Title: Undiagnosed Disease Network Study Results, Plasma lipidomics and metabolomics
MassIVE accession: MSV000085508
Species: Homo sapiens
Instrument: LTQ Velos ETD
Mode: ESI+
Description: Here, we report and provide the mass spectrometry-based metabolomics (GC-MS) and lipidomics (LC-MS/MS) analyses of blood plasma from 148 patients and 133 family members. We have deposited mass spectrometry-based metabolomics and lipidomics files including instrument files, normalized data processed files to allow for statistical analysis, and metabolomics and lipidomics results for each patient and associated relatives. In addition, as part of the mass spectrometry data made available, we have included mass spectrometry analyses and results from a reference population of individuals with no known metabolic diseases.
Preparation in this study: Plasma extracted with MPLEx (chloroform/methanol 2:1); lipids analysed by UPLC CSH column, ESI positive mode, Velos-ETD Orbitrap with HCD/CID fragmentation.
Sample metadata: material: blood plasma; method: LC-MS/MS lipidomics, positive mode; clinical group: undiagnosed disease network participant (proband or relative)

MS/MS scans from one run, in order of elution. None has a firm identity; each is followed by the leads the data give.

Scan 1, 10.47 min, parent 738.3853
229.0626|4
548.2053|100 "C32H33KN2O4+•"
617.5558|3
618.4587|4
678.3970|2
679.4646|4
680.4988|4
721.5870|3
Annotation: Tentatively Antioxidant TH-1790, Cc1cc(C(C)(C)C)c(O)c(C)c1Cn1c(=O)n(Cc2c(C)cc(C(C)(C)C)c(O)c2C)c(=O)n(Cc2c(C)cc(C(C)(C)C)c(O)c2C)c1=O (C42H57N3O6, [M+K]+). Another ion of the same compound would help confirm this. (p = 0.59)

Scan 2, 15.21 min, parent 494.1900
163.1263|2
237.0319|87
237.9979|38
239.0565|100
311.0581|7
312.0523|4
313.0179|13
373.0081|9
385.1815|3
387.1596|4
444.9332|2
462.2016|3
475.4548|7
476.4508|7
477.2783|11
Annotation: Candidate ion formulas, none certain: C26H28N3O7+ (score 0.33, explains 53%). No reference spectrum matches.

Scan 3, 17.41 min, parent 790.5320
146.9816|46 "C2H5NaO4P+"
184.0731|9
299.2576|8 "C18H35O3+"
489.2374|5 "C25H39NaO6P+"
585.4874|17 "C38H65O4+"
607.4686|100
731.4608|15 "C40H69NaO8P+ (C3H9N lost)"
790.5384|3 "precursor"
Annotation: Likely formula C43H78NO8P ([M+Na]+, ion C43H78NNaO8P+). Likely class: Glycerophospholipids. (p = 0.85)

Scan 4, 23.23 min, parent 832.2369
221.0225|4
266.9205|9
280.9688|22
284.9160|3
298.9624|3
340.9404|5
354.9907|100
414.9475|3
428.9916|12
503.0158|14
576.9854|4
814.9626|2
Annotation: Likely siloxane background ion. A better scan would help confirm this. (p = 0.93)

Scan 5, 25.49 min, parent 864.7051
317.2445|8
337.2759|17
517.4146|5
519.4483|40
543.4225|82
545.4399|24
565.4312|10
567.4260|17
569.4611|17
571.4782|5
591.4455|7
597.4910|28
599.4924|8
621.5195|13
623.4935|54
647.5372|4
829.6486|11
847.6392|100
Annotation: Best ion formula, uncertain: C55H94NO6+.

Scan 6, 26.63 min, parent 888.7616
95.0850|7 "C7H11+"
97.1007|2
109.1008|4 "C8H13+"
121.1009|3
123.1165|3
135.1167|3
236.2370|2
239.2365|4 "C16H31O+"
247.2419|2
265.2520|7 "C18H33O+"
313.2729|6 "C19H37O3+"
339.2880|3
577.5183|100 "C37H69O4+"
583.4709|2
607.4749|2
645.4889|2
Annotation: Best ion formula, uncertain: C55H102NO7+.

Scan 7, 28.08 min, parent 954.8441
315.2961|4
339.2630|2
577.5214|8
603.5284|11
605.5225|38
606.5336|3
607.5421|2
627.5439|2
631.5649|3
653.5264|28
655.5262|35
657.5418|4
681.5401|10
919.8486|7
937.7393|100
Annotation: Ion formula C61H112NO6+; adduct and structure open. Some main peaks are unassigned, so the spectrum may be mixed.

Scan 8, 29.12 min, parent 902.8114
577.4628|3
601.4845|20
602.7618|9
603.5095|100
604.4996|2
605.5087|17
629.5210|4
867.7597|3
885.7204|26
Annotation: Ion formula C57H108NO6+; adduct and structure open. A better scan would help confirm this. Some main peaks are unassigned, so the spectrum may be mixed.
